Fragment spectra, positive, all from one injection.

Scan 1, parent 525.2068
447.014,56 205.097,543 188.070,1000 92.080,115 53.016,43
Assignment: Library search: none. Tentative formulas, best first: C24H33N2O11+, score 0.29. Elutes at 8.3 min.

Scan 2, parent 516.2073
516.207,147(precursor) 340.175,1000(C17H26NO6+ (loss of C6H8O6)) 281.101,74(C14H17O6+) 179.070,119(C10H11O3+) 137.060,49(C8H9O2+) 85.028,78(C4H5O2+) 60.081,36
Assignment: Ion C23H34NO12+, likely [M+H]+ of C23H33NO12; structure open. Elutes at 8.3 min.
Structure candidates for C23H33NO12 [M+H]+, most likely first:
- COc1cc(CCC(=O)OC(CC(=O)[O-])C[N+](C)(C)C)ccc1OC1OC(C(=O)O)C(O)C(O)C1O (in silico), p=0.15
- none of these, p=0.85

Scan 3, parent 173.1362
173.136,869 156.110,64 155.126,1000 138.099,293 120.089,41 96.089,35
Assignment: Composition C9H18NO2+; not identified further. The selected precursor is its M+1 isotope peak. Elutes at 8.3 min.

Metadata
Organism: Homo sapiens
Treatment: smokers
Method: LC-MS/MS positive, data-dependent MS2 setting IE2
Material: urine
Project: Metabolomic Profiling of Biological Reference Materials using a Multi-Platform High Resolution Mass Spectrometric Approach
Keywords: Metabolomics, Biofluid
MassIVE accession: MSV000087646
